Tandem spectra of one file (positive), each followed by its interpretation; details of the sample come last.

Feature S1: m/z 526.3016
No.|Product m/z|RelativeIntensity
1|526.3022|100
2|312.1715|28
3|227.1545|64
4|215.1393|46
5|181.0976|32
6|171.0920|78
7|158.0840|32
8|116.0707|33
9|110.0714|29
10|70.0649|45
Fragment formulas: 227.1545 C15H19N2+, 171.0920 C11H11N2+. Tentative composition C28H40N5O5+. Confidence 0.66. Eluted at 5.8 min.
Structure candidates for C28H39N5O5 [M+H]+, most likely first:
CC(C)CC1NC(C(=O)NCC(=O)N2CCCC2C(=O)NC(C(=O)O)C(C)C)Cc2c[nH]c3cccc1c23 (in silico) (11%)
none of these (89%)

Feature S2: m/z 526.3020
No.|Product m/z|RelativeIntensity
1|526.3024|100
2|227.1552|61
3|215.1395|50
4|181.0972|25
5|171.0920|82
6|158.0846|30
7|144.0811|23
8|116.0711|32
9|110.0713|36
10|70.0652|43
Small ions: 171.0920 C11H11N2+, 144.0811 C10H10N+, 116.0711 C5H10NO2+, 70.0652 C4H8N+. Eluted at 5.8 min.

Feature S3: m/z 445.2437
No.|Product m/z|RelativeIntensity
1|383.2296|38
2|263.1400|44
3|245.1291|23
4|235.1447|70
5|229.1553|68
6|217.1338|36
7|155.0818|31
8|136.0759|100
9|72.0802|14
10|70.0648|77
Small ions: 136.0759 C8H10NO+, 72.0802 C4H10N+, 70.0648 C4H8N+. Formula candidates: C23H33N4O5+ (94% of fragment height). Eluted at 5.8 min.

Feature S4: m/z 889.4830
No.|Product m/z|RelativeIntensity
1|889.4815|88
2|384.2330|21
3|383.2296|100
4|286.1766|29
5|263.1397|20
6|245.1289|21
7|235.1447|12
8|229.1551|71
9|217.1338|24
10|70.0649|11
Fragments: 229.1551 C11H21N2O3+, 217.1338 C13H17N2O+. Tentatively CCC(C)C(NC(=O)C1CCCN1C(=O)CNC(=O)C1CCCN1C(=O)C(Cc1ccccc1)NC(=O)C1CCCN1C(=O)C(Cc1ccc(O)cc1)NC(=O)C(N)C(C)C)C(=O)O or a related isomer (C46H64N8O10, [M+H]+). Likely class: Carboxylic acids and derivatives. Confidence 0.51. Eluted at 5.8 min.
Structure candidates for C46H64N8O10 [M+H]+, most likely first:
CCC(C)C(NC(=O)C1CCCN1C(=O)CNC(=O)C1CCCN1C(=O)C(Cc1ccccc1)NC(=O)C1CCCN1C(=O)C(Cc1ccc(O)cc1)NC(=O)C(N)C(C)C)C(=O)O (38%)
none of these (62%)

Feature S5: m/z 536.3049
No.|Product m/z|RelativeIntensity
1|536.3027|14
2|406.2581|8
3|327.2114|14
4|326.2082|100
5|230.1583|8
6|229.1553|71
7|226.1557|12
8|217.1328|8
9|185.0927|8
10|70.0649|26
Tentative composition C26H42N5O7+. This scan alone may not settle the call. Confidence 0.55. Eluted at 5.8 min.

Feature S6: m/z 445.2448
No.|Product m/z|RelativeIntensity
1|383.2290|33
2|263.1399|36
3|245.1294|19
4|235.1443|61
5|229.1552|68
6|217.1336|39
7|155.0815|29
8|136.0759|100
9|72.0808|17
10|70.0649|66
Small ions: 155.0815 C7H11N2O2+, 136.0759 C8H10NO+, 72.0808 C4H10N+, 70.0649 C4H8N+. Formula candidates: C23H33N4O5+ (88% of fragment height). Eluted at 5.8 min.

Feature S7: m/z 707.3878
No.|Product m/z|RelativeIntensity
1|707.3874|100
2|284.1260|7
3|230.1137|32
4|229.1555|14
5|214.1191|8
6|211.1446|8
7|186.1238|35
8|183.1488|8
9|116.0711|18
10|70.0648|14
Small ions: 116.0711 C5H10NO2+, 70.0648 C4H8N+. Eluted at 5.8 min.

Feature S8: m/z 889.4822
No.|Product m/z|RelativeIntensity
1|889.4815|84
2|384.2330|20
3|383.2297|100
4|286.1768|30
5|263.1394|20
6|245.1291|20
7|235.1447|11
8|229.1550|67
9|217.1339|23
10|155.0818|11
Main product ions: 263.1394 C14H19N2O3+, 245.1291 C14H17N2O2+, 229.1550 C11H21N2O3+, 217.1339 C13H17N2O+. Tentatively CCC(C)C(NC(=O)C1CCCN1C(=O)CNC(=O)C1CCCN1C(=O)C(Cc1ccccc1)NC(=O)C1CCCN1C(=O)C(Cc1ccc(O)cc1)NC(=O)C(N)C(C)C)C(=O)O or a related isomer (C46H64N8O10, [M+H]+). Likely class: Carboxylic acids and derivatives. Confidence 0.51. Eluted at 5.8 min.
Structure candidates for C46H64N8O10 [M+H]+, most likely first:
CCC(C)C(NC(=O)C1CCCN1C(=O)CNC(=O)C1CCCN1C(=O)C(Cc1ccccc1)NC(=O)C1CCCN1C(=O)C(Cc1ccc(O)cc1)NC(=O)C(N)C(C)C)C(=O)O (38%)
none of these (62%)

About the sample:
Species: Burkholderia
Mass spectrometer: impact
Run details: time: 24 h; medium: LB; extract: solid-phase extraction
Dataset: Burkholderia trimethoprim LB
